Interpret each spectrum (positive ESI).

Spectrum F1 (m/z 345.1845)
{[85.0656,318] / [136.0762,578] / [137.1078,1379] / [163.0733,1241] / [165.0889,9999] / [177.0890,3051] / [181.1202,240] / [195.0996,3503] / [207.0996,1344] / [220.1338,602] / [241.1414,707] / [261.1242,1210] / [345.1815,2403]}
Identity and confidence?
By mass alone: 137.1078 C8H13N2+, 136.0762 C8H10NO+. Formula: undetermined. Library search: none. Retention 305 s.

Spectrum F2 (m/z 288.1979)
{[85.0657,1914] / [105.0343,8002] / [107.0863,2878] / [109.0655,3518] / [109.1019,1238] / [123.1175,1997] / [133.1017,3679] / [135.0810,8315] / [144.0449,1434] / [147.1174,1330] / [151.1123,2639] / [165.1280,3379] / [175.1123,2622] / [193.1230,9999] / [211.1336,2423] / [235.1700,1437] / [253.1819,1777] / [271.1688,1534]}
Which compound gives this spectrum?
By mass alone: 165.1280 C11H17O+, 151.1123 C10H15O+, 147.1174 C11H15+, 135.0810 C9H11O+, 133.1017 C10H13+, 123.1175 C9H15+, 109.1019 C8H13+, 109.0655 C7H9O+, 107.0863 C8H11+, 85.0657 C5H9O+. Candidate ion formulas, none certain: C18H26NO2+ (88% of fragment height). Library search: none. Retention 303 s.

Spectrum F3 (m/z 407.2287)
{[123.0812,213] / [163.0733,3750] (C6H7N6+) / [177.0890,9999] (C7H9N6+) / [207.0997,8207] (C8H11N6O+) / [239.1259,1107] / [253.1416,1174] (C9H21N2O6+) / [269.1365,1987] (C9H21N2O7+) / [283.1523,2663] (C10H23N2O7+) / [301.1627,478] (C11H21N6O4+) / [315.1785,205]}
What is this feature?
Likely formula C15H30N6O7 ([M+H]+, ion C15H31N6O7+). Retention 306 s.
Ranked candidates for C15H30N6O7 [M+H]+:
  COCOCN(COC)c1nc(N(CO)COC)nc(N(COC)COC)n1: 0.49
  something else: 0.51

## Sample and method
Organisms in the study include: Epicoccum, Bacillus
MS platform: Q Exactive
Preparation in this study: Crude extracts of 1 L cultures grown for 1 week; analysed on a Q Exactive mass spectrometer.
This injection: material: crude extract of culture; time: 1 week
Data set: Florida Citrus Strains crude extracts - 02212020
MassIVE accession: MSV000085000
